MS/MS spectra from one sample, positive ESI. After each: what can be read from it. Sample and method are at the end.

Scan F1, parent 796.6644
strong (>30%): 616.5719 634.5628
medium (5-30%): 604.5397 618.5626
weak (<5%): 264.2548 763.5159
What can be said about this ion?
Composition C47H90NO8+; not identified further. A better scan would help confirm this. Eluted at 1422 s.

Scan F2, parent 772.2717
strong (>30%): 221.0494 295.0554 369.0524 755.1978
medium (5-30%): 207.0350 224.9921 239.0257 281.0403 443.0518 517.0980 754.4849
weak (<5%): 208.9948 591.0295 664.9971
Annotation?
Reads as siloxane background ion. A better scan would help confirm this. Estimated probability 0.93. Eluted at 1429 s.

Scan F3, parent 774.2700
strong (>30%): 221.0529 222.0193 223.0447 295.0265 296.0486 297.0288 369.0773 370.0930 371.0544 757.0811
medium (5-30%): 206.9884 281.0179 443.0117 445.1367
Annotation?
Reads as siloxane background ion. A better scan would help confirm this. Estimated probability 0.93. Eluted at 1430 s.

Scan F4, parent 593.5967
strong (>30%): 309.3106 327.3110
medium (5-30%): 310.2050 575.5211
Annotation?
Best ion formula, uncertain: C38H77N2O2+. A better scan would help confirm this. Some main peaks are unassigned, so the spectrum may be mixed. Eluted at 1432 s.

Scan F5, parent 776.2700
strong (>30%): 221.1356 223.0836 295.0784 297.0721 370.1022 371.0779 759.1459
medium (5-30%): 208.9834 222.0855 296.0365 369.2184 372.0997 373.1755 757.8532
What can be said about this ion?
Reads as siloxane background ion. A better scan would help confirm this. Estimated probability 0.93. Eluted at 1435 s.

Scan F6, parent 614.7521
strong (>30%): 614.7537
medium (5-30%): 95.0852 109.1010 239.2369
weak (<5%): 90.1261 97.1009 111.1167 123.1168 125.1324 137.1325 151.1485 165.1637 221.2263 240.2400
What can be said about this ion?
Low-mass fragments fit 165.1637 C12H21+, 151.1485 C11H19+, 137.1325 C10H17+, 125.1324 C9H17+, 123.1168 C9H15+, 111.1167 C8H15+, 109.1010 C8H13+, 97.1009 C7H13+, 95.0852 C7H11+. Eluted at 1436 s.

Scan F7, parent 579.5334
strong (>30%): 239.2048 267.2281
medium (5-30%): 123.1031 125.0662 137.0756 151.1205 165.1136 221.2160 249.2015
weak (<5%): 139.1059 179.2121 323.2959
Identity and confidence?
Composition C37H71O4+; not identified further. A better scan would help confirm this. Eluted at 1445 s.

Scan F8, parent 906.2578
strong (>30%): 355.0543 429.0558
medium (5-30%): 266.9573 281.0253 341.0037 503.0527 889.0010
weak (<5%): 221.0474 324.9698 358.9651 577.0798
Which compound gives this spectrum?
Reads as siloxane background ion. A better scan would help confirm this. Estimated probability 0.93. Eluted at 1446 s.

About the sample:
Instrument: LTQ Velos ETD
Study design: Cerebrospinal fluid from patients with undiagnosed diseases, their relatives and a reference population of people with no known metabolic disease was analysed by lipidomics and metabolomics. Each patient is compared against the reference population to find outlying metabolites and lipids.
Run type: pooled QC
Method: LC-MS/MS lipidomics, positive mode
Dataset: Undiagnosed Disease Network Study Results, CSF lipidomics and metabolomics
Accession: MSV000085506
